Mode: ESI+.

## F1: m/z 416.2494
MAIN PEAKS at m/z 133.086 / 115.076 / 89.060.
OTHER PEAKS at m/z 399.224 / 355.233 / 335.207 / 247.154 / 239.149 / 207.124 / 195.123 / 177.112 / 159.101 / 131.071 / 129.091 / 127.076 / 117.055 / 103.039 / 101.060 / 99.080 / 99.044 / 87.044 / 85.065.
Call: Best ion formula, uncertain: C17H38NO10+. tR 4.1 min.
Assigned peaks: 85.065 = C5H9O+ | 87.044 = C4H7O2+ | 89.060 = C4H9O2+ | 99.044 = C5H7O2+ | 103.039 = C4H7O3+ | 115.076 = C6H11O2+ | 117.055 = C5H9O3+ | 127.076 = C7H11O2+ | 129.091 = C7H13O2+ | 131.071 = C6H11O3+ | 159.101 = C8H15O3+ | 195.123 = C8H19O5+ | 207.124 = C9H19O5+ | 239.149 = C10H23O6+ (C7H15NO4 lost) | 335.207 = C16H31O7+ (CH7NO3 lost) | 355.233 = C16H35O8+ (CH3NO2 lost) | 399.224 = C17H35O10+ (NH3 lost)
Candidates for C17H34O10 [M+NH4]+, with the chance of each: O=C(O)CCOCCOCCOCCOCCOCCOCCOCCO: 0.38 | something else: 0.62

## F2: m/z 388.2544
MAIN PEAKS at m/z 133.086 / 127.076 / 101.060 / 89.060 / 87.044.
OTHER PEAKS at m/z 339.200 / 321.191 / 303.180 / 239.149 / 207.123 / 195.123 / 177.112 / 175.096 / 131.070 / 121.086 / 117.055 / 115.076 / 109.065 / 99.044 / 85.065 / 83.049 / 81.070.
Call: [M+NH4]+ of C16H34O9, probably Octaethylene glycol, OCCOCCOCCOCCOCCOCCOCCOCCO. Class: Organooxygen compounds. tR 4.1 min.
Assigned peaks: 87.044 = C4H7O2+ | 89.060 = C4H9O2+ (piece *CCOCCO) | 99.044 = C5H7O2+ | 101.060 = C5H9O2+ | 109.065 = C7H9O+ | 117.055 = C5H9O3+ | 127.076 = C7H11O2+ | 131.070 = C6H11O3+ | 207.123 = C9H19O5+ (piece *COCCOCCOCCOCCO) | 239.149 = C10H23O6+ (piece *OCCOCCOCCOCCOCCO) | 303.180 = C15H27O6+ (CH11NO3 lost) | 321.191 = C15H29O7+ (CH9NO2 lost)
Candidates for C16H34O9 [M+NH4]+, with the chance of each: Octaethylene glycol, OCCOCCOCCOCCOCCOCCOCCOCCO: 0.83 | something else: 0.17

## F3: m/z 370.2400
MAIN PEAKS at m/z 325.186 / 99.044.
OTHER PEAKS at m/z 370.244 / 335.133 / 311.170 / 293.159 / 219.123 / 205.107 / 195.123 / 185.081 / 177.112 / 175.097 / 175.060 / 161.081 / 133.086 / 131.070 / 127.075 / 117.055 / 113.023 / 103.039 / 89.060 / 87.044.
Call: Small ions: 131.070 C6H11O3+, 117.055 C5H9O3+, 99.044 C5H7O2+, 89.060 C4H9O2+, 87.044 C4H7O2+. Often a marker: 89.060 (polyethylene glycol unit); isomers are possible. Formula: undetermined. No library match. tR 4.2 min.

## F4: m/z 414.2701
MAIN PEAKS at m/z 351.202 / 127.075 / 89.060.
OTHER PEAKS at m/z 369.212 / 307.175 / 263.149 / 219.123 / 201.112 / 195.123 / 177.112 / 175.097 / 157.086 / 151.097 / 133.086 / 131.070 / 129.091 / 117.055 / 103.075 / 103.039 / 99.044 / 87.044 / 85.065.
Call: Ion C18H40NO9+, likely [M+NH4]+ of C18H36O9; structure open. tR 4.2 min.
Assigned peaks: 87.044 = C4H7O2+ | 89.060 = C4H9O2+ | 103.039 = C4H7O3+ | 103.075 = C5H11O2+ | 117.055 = C5H9O3+ | 127.075 = C7H11O2+ | 151.097 = C6H15O4+ | 157.086 = C8H13O3+ | 175.097 = C8H15O4+ | 195.123 = C8H19O5+ | 201.112 = C10H17O4+ | 219.123 = C10H19O5+ (C8H21NO4 lost) | 351.202 = C16H31O8+ (C2H9NO lost) | 369.212 = C16H33O9+ (C2H7N lost)

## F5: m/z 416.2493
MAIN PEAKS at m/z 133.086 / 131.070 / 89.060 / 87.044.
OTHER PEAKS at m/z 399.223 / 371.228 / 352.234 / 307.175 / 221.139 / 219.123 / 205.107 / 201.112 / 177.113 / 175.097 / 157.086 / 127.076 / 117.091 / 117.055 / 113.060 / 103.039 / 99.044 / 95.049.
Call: Ion C17H38NO10+, likely [M+NH4]+ of C17H34O10; structure open. tR 4.3 min.
Assigned peaks: 87.044 = C4H7O2+ | 89.060 = C4H9O2+ | 113.060 = C6H9O2+ | 131.070 = C6H11O3+ | 175.097 = C8H15O4+ | 219.123 = C10H19O5+ (C7H19NO5 lost) | 307.175 = C14H27O7+ (C3H11NO3 lost) | 371.228 = C16H35O9+ (CH3NO lost)
Candidates for C17H34O10 [M+NH4]+, with the chance of each: O=C(O)CCOCCOCCOCCOCCOCCOCCOCCO: 0.13 | COC(=O)COCCOCCOCCOCCOCCOCCOCCO: 0.04 | something else: 0.83

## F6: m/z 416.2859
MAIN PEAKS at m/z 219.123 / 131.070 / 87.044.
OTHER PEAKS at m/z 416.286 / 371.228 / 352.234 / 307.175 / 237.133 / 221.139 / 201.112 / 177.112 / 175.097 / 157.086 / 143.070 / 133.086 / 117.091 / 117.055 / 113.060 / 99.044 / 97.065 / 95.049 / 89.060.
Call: Best ion formula, uncertain: C18H42NO9+. tR 4.3 min.
Assigned peaks: 87.044 = C4H7O2+ | 89.060 = C4H9O2+ | 113.060 = C6H9O2+ | 117.055 = C5H9O3+ | 117.091 = C6H13O2+ | 131.070 = C6H11O3+ | 175.097 = C8H15O4+ | 201.112 = C10H17O4+ | 219.123 = C10H19O5+ (C8H23NO4 lost) | 416.286 = C18H42NO9+ precursor
Candidates for C18H38O9 [M+NH4]+, with the chance of each: CCOC(COCCOCCOCCOCCOCCOCCO)OCC (in silico): 0.12 | something else: 0.88

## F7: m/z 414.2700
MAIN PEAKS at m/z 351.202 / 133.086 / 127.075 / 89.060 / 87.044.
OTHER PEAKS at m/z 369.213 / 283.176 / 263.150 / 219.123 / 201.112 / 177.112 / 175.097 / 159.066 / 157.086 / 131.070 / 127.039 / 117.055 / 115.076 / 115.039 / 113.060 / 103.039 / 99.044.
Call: Ion C18H40NO9+, likely [M+NH4]+ of C18H36O9; structure open. tR 4.3 min.
Assigned peaks: 87.044 = C4H7O2+ | 89.060 = C4H9O2+ | 99.044 = C5H7O2+ | 103.039 = C4H7O3+ | 113.060 = C6H9O2+ | 115.039 = C5H7O3+ | 115.076 = C6H11O2+ | 117.055 = C5H9O3+ | 127.039 = C6H7O3+ | 127.075 = C7H11O2+ | 131.070 = C6H11O3+ | 157.086 = C8H13O3+ | 159.066 = C7H11O4+ | 175.097 = C8H15O4+ | 201.112 = C10H17O4+ | 219.123 = C10H19O5+ (C8H21NO4 lost) | 283.176 = C12H27O7+ (C6H13NO2 lost) | 351.202 = C16H31O8+ (C2H9NO lost) | 369.213 = C16H33O9+ (C2H7N lost)

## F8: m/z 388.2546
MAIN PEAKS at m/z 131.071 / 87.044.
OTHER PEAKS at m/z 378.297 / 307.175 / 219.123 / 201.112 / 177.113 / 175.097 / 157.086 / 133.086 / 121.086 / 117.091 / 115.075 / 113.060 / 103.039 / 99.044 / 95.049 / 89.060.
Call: [M+NH4]+ of C16H34O9; best candidate, uncertain: Octaethylene glycol, OCCOCCOCCOCCOCCOCCOCCOCCO. Class: Organooxygen compounds. tR 4.4 min.
Assigned peaks: 87.044 = C4H7O2+ | 89.060 = C4H9O2+ | 113.060 = C6H9O2+ | 115.075 = C6H11O2+ | 131.071 = C6H11O3+ | 175.097 = C8H15O4+ | 307.175 = C14H27O7+ (C2H11NO2 lost)
Candidates for C16H34O9 [M+NH4]+, with the chance of each: Octaethylene glycol, OCCOCCOCCOCCOCCOCCOCCOCCO: 0.59 | something else: 0.41

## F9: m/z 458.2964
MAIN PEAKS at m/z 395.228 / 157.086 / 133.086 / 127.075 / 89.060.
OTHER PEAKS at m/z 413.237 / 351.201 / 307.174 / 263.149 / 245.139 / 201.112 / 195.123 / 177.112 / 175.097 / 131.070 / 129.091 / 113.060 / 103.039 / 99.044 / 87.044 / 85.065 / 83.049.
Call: Best ion formula, uncertain: C20H44NO10+. tR 4.5 min.
Assigned peaks: 85.065 = C5H9O+ | 87.044 = C4H7O2+ | 89.060 = C4H9O2+ | 99.044 = C5H7O2+ | 113.060 = C6H9O2+ | 127.075 = C7H11O2+ | 129.091 = C7H13O2+ | 157.086 = C8H13O3+ | 175.097 = C8H15O4+ | 201.112 = C10H17O4+ | 245.139 = C12H21O5+ | 395.228 = C18H35O9+ (C2H9NO lost) | 413.237 = C18H37O10+ (C2H7N lost)

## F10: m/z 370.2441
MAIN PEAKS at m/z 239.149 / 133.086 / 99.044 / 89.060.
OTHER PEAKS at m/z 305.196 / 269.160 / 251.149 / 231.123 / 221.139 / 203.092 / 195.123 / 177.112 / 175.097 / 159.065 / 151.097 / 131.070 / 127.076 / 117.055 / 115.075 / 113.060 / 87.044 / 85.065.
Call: Ion C16H36NO8+, likely [M+NH4]+ of C16H32O8; structure open. This scan alone may not settle the call. tR 4.6 min.
Assigned peaks: 85.065 = C5H9O+ | 87.044 = C4H7O2+ | 89.060 = C4H9O2+ | 99.044 = C5H7O2+ | 115.075 = C6H11O2+ | 131.070 = C6H11O3+ | 159.065 = C7H11O4+ | 175.097 = C8H15O4+ (C8H21NO4 lost) | 221.139 = C10H21O5+ (C6H15NO3 lost) | 239.149 = C10H23O6+ (C6H13NO2 lost) | 251.149 = C11H23O6+ (C5H13NO2 lost) | 269.160 = C11H25O7+ (C5H11NO lost)

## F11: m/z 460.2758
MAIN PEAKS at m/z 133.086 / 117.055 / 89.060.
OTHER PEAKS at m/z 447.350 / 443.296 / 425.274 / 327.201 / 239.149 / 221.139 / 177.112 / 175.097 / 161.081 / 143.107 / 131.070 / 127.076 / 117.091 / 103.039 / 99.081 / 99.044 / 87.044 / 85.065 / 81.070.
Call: [M+NH4]+ of C19H38O11, probably COC(=O)COCCOCCOCCOCCOCCOCCOCCOCCO. Class: Carboxylic acids and derivatives. tR 4.6 min.
Assigned peaks: 87.044 = C4H7O2+ | 89.060 = C4H9O2+ (piece *CCOCCO) | 99.044 = C5H7O2+ | 99.081 = C6H11O+ | 117.055 = C5H9O3+ | 131.070 = C6H11O3+ | 161.081 = C7H13O4+ | 327.201 = C14H31O8+ (C5H11NO3 lost)
Candidates for C19H38O11 [M+NH4]+, with the chance of each: COC(=O)COCCOCCOCCOCCOCCOCCOCCOCCO: 0.72 | O=C(O)CCOCCOCCOCCOCCOCCOCCOCCOCCO: 0.05 | something else: 0.23

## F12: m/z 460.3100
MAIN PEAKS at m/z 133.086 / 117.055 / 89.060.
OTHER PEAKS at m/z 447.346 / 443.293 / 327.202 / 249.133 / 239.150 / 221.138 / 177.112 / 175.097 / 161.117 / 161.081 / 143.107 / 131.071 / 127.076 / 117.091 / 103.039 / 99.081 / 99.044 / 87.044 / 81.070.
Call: Ion C20H46NO10+, likely [M+NH4]+ of C20H42O10; structure open. Class: Organooxygen compounds. tR 4.6 min.
Assigned peaks: 87.044 = C4H7O2+ | 89.060 = C4H9O2+ | 99.044 = C5H7O2+ | 99.081 = C6H11O+ | 117.055 = C5H9O3+ | 127.076 = C7H11O2+ | 131.071 = C6H11O3+ | 161.081 = C7H13O4+

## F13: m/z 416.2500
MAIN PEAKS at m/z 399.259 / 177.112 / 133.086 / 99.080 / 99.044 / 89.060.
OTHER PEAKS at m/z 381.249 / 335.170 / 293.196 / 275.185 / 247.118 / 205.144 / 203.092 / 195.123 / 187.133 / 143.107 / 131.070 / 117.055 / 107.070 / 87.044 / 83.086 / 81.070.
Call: Small ions: 143.107 C8H15O2+, 107.070 C4H11O3+, 99.080 C6H11O+, 99.044 C5H7O2+, 89.060 C4H9O2+, 87.044 C4H7O2+, 81.070 C6H9+. Often a marker: 89.060 (polyethylene glycol unit); isomers are possible. Formula: undetermined. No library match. tR 4.7 min.

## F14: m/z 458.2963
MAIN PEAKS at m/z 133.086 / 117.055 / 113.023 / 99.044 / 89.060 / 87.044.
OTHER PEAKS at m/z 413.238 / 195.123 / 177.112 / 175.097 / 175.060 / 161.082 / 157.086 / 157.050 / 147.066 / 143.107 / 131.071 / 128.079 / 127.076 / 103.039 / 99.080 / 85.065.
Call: Ion C20H44NO10+, likely [M+NH4]+ of C20H40O10; structure open. tR 4.7 min.
Assigned peaks: 85.065 = C5H9O+ | 87.044 = C4H7O2+ | 89.060 = C4H9O2+ | 99.044 = C5H7O2+ | 99.080 = C6H11O+ | 103.039 = C4H7O3+ | 113.023 = C5H5O3+ | 117.055 = C5H9O3+ | 127.076 = C7H11O2+ | 131.071 = C6H11O3+ | 147.066 = C6H11O4+ | 157.050 = C7H9O4+ | 157.086 = C8H13O3+ | 161.082 = C7H13O4+ | 175.060 = C7H11O5+ | 175.097 = C8H15O4+ | 413.238 = C18H37O10+ (C2H7N lost)

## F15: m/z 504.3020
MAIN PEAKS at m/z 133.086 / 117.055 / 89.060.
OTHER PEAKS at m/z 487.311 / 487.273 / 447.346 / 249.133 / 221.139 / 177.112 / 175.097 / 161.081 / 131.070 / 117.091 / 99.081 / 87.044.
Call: [M+NH4]+ of C21H42O12, probably COC(=O)COCCOCCOCCOCCOCCOCCOCCOCCOCCO. Class: Carboxylic acids and derivatives. tR 4.8 min.
Assigned peaks: 87.044 = C4H7O2+ | 89.060 = C4H9O2+ (piece *CCOCCO) | 117.055 = C5H9O3+ | 161.081 = C7H13O4+
Candidates for C21H42O12 [M+NH4]+, with the chance of each: COC(=O)COCCOCCOCCOCCOCCOCCOCCOCCOCCO: 0.78 | something else: 0.22

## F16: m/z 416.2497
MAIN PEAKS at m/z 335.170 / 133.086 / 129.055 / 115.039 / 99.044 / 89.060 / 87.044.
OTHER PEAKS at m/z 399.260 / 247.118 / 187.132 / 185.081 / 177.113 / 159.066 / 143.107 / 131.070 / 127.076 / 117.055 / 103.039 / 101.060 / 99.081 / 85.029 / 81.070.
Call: Best ion formula, uncertain: C17H38NO10+. tR 4.8 min.
Assigned peaks: 81.070 = C6H9+ | 85.029 = C4H5O2+ | 87.044 = C4H7O2+ | 89.060 = C4H9O2+ | 99.044 = C5H7O2+ | 99.081 = C6H11O+ | 101.060 = C5H9O2+ | 103.039 = C4H7O3+ | 115.039 = C5H7O3+ | 117.055 = C5H9O3+ | 127.076 = C7H11O2+ | 129.055 = C6H9O3+ | 131.070 = C6H11O3+ | 143.107 = C8H15O2+ | 159.066 = C7H11O4+ | 185.081 = C9H13O4+ | 187.132 = C10H19O3+ | 335.170 = C15H27O8+ (C2H11NO2 lost)
Candidates for C17H34O10 [M+NH4]+, with the chance of each: O=C(O)CCOCCOCCOCCOCCOCCOCCOCCO: 0.38 | something else: 0.62

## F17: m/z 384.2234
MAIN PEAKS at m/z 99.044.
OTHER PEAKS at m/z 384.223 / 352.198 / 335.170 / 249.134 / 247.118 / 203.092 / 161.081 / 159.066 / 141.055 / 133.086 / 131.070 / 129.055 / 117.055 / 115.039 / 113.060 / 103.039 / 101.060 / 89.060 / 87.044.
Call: Best ion formula, uncertain: C16H34NO9+. tR 4.8 min.
Assigned peaks: 87.044 = C4H7O2+ | 89.060 = C4H9O2+ | 99.044 = C5H7O2+ | 115.039 = C5H7O3+ | 117.055 = C5H9O3+ | 141.055 = C7H9O3+ | 203.092 = C9H15O5+ (C7H19NO4 lost) | 335.170 = C15H27O8+ (CH7NO lost) | 384.223 = C16H34NO9+ precursor

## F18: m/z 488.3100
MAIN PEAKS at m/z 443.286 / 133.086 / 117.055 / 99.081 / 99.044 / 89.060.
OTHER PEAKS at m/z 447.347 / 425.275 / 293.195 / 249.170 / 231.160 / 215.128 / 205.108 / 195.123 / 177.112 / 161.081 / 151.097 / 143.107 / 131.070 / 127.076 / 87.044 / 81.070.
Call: Small ions: 161.081 C7H13O4+, 151.097 C6H15O4+, 143.107 C8H15O2+, 131.070 C6H11O3+, 127.076 C7H11O2+, 117.055 C5H9O3+, 99.081 C6H11O+, 99.044 C5H7O2+, 89.060 C4H9O2+, 87.044 C4H7O2+, 81.070 C6H9+. Often a marker: 89.060 (polyethylene glycol unit); isomers are possible. Formula: undetermined. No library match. tR 4.9 min.

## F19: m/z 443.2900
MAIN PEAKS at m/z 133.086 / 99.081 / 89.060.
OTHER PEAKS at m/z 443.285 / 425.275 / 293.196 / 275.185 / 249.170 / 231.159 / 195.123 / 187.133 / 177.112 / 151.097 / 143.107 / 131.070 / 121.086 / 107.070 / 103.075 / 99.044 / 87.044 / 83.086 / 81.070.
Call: Small ions: 151.097 C6H15O4+, 143.107 C8H15O2+, 99.081 C6H11O+, 89.060 C4H9O2+, 87.044 C4H7O2+, 81.070 C6H9+. Often a marker: 89.060 (polyethylene glycol unit); isomers are possible. Formula: undetermined. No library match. tR 4.9 min.

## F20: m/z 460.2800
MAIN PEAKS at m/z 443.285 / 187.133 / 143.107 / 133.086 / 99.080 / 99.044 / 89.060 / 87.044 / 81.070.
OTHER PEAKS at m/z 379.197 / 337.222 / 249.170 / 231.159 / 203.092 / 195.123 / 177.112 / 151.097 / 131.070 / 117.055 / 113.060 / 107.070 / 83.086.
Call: Small ions: 143.107 C8H15O2+, 131.070 C6H11O3+, 117.055 C5H9O3+, 107.070 C4H11O3+, 99.080 C6H11O+, 99.044 C5H7O2+, 89.060 C4H9O2+, 87.044 C4H7O2+, 83.086 C6H11+, 81.070 C6H9+. Often a marker: 89.060 (polyethylene glycol unit); isomers are possible. Formula candidates: C21H44NNaO6P+, score 0.08. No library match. tR 4.9 min.

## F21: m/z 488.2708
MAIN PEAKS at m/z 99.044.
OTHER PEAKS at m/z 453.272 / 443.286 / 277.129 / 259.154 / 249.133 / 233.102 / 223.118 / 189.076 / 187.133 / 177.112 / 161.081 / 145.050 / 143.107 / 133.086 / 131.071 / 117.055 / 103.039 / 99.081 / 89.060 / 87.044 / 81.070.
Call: [M+NH4]+ of C20H38O12; best candidate, uncertain: O=C(O)CCOCCOCCOCCOCCOCCOCCOCCOCCC(=O)O. Class: Carboxylic acids and derivatives. tR 4.9 min.
Assigned peaks: 87.044 = C4H7O2+ | 89.060 = C4H9O2+ | 99.044 = C5H7O2+ | 99.081 = C6H11O+ | 117.055 = C5H9O3+ | 145.050 = C6H9O4+ | 161.081 = C7H13O4+ | 233.102 = C10H17O6+
Candidates for C20H38O12 [M+NH4]+, with the chance of each: O=C(O)CCOCCOCCOCCOCCOCCOCCOCCOCCC(=O)O: 0.61 | COC(=O)COCCOCCOCCOCCOCCOCCOCCOCC(=O)OC: 0.07 | something else: 0.32

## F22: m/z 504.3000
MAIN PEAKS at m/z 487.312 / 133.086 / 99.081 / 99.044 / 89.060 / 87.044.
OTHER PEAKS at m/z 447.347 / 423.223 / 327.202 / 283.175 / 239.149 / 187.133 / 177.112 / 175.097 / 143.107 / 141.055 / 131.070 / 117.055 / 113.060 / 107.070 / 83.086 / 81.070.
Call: Best ion formula, uncertain: C21H46NO12+. The call may need more than this one scan. tR 5.0 min.
Assigned peaks: 81.070 = C6H9+ | 87.044 = C4H7O2+ | 89.060 = C4H9O2+ | 99.044 = C5H7O2+ | 99.081 = C6H11O+ | 107.070 = C4H11O3+ | 117.055 = C5H9O3+ | 131.070 = C6H11O3+ | 143.107 = C8H15O2+ | 187.133 = C10H19O3+ | 283.175 = C12H27O7+

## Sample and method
Source given for the study: environmental samples
Mass spectrometer: Q Exactive
Preparation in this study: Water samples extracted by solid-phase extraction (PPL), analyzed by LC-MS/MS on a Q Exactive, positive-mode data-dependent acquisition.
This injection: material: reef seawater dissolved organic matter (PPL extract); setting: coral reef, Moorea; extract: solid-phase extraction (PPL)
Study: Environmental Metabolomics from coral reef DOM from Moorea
